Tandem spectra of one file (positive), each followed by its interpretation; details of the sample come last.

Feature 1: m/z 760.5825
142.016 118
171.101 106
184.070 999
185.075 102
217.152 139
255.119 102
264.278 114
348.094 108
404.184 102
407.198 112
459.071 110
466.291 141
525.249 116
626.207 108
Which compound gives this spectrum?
Ion formula probably C42H83NO8P+. RT 7.0 min.

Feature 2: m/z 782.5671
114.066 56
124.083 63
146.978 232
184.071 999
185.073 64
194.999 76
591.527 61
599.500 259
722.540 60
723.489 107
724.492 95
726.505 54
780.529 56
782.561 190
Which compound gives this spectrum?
Ion formula probably C44H81NO8P+. RT 9.5 min.

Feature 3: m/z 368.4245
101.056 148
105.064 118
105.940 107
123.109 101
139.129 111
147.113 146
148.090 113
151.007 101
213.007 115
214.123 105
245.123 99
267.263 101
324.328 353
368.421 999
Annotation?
Ion formula probably C25H54N+. Much of the strong signal is not assigned to this ion. RT 12.1 min.

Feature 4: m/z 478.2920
112.072 65
135.111 59
149.132 64 C11H17+
160.045 65
227.170 68
251.185 59
258.256 71
306.277 90 C20H36NO+
307.278 101
308.028 65
308.210 60
308.292 999 C20H38NO+
309.292 300
322.312 61
Identity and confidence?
Likely the lipid LPE 18:2 (C23H44NO7P, [M+H]+). This scan alone may not settle the call. (p = 0.74). RT 6.6 min.

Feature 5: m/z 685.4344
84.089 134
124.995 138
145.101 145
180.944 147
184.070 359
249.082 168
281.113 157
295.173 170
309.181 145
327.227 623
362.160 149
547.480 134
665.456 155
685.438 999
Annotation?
By mass alone: 145.101 C11H13+. RT 9.1 min.

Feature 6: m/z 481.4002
121.094 269
131.080 108 C5H11N2O2+
148.108 393
149.091 149 C5H13N2O3+
166.119 119
167.106 369 C10H15O2+
176.105 629
177.108 174
194.114 584
195.116 187
204.099 143
222.111 999 C12H16NO3+
223.114 163
240.121 328 C12H18NO4+
What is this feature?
Ion formula probably C28H53N2O4+. Another ion of the same compound would help confirm this. (p = 0.66). RT 9.9 min.

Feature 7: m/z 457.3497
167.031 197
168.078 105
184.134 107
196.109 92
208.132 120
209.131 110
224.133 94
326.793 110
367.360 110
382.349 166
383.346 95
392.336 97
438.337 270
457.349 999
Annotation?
Precursor loses C2H2O3 to 383.346. RT 8.4 min.

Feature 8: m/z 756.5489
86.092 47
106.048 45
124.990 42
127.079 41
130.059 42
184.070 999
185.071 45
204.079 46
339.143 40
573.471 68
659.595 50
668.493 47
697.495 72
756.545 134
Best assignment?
Ion formula probably C42H79NO8P+. RT 8.2 min.

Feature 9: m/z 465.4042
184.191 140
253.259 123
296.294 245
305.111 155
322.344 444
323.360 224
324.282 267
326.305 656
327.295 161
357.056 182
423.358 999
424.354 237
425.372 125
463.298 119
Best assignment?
Tentative formulas, best first: C28H53N2O3+ (48% of fragment height). Precursor loses C3H6 to 423.358. RT 10.3 min.

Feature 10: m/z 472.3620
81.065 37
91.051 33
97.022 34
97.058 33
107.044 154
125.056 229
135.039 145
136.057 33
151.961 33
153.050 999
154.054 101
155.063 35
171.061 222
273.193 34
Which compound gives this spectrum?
Ion formula probably C26H50NO6+. This scan alone may not settle the call. Much of the strong signal is not assigned to this ion. RT 9.7 min.

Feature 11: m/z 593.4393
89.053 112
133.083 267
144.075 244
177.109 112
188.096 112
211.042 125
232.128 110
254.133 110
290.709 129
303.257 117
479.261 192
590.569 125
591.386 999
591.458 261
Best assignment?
By mass alone: 144.075 C5H10N3O2+. RT 9.6 min.

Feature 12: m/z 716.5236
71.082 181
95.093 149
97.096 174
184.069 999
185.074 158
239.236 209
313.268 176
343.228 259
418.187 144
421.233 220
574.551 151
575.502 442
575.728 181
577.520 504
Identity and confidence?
Ion formula probably C39H75NO8P+. RT 7.9 min.

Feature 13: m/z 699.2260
77.033 175
106.061 999
160.036 459
174.052 318
191.080 289 C10H11N2O2+
192.046 327
204.088 177
305.101 184
333.090 196
350.117 920
351.113 306
374.100 175
511.095 172
550.670 191
What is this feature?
Ion formula probably C32H39N6O8S2+. (p = 0.74). RT 3.1 min.

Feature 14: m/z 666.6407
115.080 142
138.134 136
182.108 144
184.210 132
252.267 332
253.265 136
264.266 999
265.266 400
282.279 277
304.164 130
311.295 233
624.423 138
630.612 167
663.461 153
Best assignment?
Likely the lipid Cer 42:1;O3 (C42H83NO4, [M+H]+). Much of the strong signal is not assigned to this ion. RT 10.0 min.

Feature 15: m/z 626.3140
155.079 120
156.082 122
171.074 258
189.085 294 C7H13N2O4+
190.085 149 C11H12NO2+
208.063 130
286.139 999
287.141 182
297.187 123
299.144 116
319.247 123
456.211 493
457.207 140 C22H33O10+
604.706 122
Which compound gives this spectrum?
Ion formula probably C27H44N7O10+. This spectrum alone may not be enough to confirm it. (p = 0.63). RT 2.9 min.
Possible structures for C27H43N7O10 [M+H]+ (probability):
  10% CC(C)C(N)C(=O)NCC(=O)N1CCCC1C(=O)N1CC(O)CC1C(=O)NCC(=O)N1CCCC1C(=O)NC(CO)C(=O)O (in silico)
  90% something else

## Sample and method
Study organism: Homo sapiens
Instrument: maXis
Preparation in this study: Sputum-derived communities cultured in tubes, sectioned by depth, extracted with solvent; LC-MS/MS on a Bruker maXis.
Material: sputum culture section
Title: 3D WinCF Tubes
